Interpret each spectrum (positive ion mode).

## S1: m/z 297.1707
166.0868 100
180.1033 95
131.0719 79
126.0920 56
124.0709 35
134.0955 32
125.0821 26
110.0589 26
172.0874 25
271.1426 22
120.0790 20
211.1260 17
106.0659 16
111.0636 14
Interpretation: Small ions: 125.0821 C5H9N4+. Retention 4.1 min.

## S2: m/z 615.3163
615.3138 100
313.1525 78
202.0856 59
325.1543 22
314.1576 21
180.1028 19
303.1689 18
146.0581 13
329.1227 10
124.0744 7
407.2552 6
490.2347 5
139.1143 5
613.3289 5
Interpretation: Main product ions: 325.1543 C19H21N2O3+, 313.1525 C16H22N2NaO3+, 202.0856 C12H12NO2+, 180.1028 C10H14NO2+. Tentatively Urobilinogen, CCC1=C(C)C(Cc2[nH]c(Cc3[nH]c(CC4NC(=O)C(C)=C4CC)c(C)c3CCC(=O)O)c(CCC(=O)O)c2C)NC1=O (C33H44N4O6, [M+Na]+). Likely class: Tetrapyrroles and derivatives. Retention 4.1 min.
Chance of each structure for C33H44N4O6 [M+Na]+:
Urobilinogen, CCC1=C(C)C(Cc2[nH]c(Cc3[nH]c(CC4NC(=O)C(C)=C4CC)c(C)c3CCC(=O)O)c(CCC(=O)O)c2C)NC1=O (0.61)
CCC1=C(C)C(Cc2[nH]c(Cc3[nH]c(CC4NC(=O)C(CC)=C4C)c(C)c3CCC(=O)O)c(CCC(=O)O)c2C)NC1=O (0.09)
other (0.30)

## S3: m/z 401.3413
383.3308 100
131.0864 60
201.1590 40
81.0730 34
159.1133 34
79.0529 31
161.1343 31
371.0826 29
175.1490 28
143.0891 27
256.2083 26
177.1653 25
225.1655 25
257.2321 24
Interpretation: Composition C27H45O2+; not identified further. Some main peaks are unassigned, so the spectrum may be mixed. Retention 4.2 min.

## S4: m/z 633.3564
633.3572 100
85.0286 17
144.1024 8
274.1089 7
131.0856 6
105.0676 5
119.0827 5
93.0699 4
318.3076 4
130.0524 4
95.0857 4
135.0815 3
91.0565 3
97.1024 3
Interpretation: Small ions: 144.1024 C7H14NO2+, 131.0856 C10H11+, 85.0286 C4H5O2+. Retention 4.5 min.

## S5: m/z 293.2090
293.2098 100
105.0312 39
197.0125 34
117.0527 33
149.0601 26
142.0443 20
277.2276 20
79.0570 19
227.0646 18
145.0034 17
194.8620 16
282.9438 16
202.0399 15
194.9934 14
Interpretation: Composition C16H30NaO3+; not identified further. Another ion of the same compound would help confirm this. Some main peaks are unassigned, so the spectrum may be mixed. Retention 5.4 min.

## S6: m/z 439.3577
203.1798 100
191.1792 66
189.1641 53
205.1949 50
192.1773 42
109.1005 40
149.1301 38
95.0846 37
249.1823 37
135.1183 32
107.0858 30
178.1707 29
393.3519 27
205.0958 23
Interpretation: Composition C30H47O2+; not identified further. Retention 6.7 min.

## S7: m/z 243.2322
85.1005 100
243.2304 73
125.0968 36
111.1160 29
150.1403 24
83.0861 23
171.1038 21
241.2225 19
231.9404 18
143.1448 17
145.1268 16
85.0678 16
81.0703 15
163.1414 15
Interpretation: Small ions: 83.0861 C6H11+. Retention 6.8 min.

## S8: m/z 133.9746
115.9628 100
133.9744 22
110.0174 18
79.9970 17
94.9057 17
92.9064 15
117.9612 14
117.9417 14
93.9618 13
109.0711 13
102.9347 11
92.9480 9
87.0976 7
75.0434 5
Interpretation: Likely inorganic or metal-containing ion. Retention 7.6 min.

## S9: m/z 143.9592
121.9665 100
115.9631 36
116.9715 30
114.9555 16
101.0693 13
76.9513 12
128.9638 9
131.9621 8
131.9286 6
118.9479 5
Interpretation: Likely inorganic or metal-containing ion. Retention 8.0 min.

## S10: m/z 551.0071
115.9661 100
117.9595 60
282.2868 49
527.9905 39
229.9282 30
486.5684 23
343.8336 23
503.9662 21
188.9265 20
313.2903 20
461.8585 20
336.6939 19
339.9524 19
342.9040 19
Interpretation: Likely inorganic or metal-containing ion. Retention 8.6 min.

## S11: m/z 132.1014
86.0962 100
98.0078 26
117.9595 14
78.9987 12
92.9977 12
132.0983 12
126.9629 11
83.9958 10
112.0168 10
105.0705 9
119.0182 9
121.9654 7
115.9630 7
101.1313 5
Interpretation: C6H14NO2+; most likely C6H13NO2 as [M+H]+. No structure assigned. Likely class: Carboxylic acids and derivatives. A better scan would help confirm this. Retention 8.8 min.
Chance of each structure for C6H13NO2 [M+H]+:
Leucine, CC(C)CC(N)C(=O)O (0.47)
Isoleucine, CCC(C)C(N)C(=O)O (0.06)
other (0.47)

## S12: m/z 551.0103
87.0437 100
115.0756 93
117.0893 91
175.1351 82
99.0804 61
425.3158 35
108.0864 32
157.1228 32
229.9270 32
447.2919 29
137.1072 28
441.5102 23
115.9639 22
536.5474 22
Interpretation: Small ions: 115.0756 C6H11O2+, 99.0804 C6H11O+, 87.0437 C4H7O2+. Retention 9.0 min.

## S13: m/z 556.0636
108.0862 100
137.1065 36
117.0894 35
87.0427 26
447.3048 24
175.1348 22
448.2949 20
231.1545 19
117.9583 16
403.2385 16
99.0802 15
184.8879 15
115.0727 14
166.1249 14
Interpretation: Ion formula probably C22H18Cl2F6N3O3+. A better scan would help confirm this. Some main peaks are unassigned, so the spectrum may be mixed. Retention 9.0 min.

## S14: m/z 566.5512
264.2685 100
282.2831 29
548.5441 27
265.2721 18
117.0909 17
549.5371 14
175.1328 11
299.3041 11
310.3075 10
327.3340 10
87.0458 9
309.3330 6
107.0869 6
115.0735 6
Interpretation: C36H72NO3+; most likely C36H71NO3 as [M+H]+. No structure assigned. Likely class: Sphingolipids. A better scan would help confirm this. Retention 9.1 min.

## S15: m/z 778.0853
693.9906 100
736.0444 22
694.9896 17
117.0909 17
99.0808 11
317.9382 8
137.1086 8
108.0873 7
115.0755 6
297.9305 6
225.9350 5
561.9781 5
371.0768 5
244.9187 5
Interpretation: Small ions: 117.0909 C6H13O2+, 115.0755 C6H11O2+, 99.0808 C6H11O+. Retention 9.6 min.

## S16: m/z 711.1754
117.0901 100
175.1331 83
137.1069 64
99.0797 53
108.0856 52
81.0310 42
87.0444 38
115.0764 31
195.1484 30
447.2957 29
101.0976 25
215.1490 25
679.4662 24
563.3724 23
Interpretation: Small ions: 137.1069 C8H13N2+, 87.0444 C4H7O2+. Retention 9.8 min.

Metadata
Organism: Homo sapiens
Mass spectrometer: maXis
Run details: extract: ethanol extraction; material: stool; recent antibiotic use: <1 month
Data set: CMI - UVA Fecal Metabolomics 10.11.2018
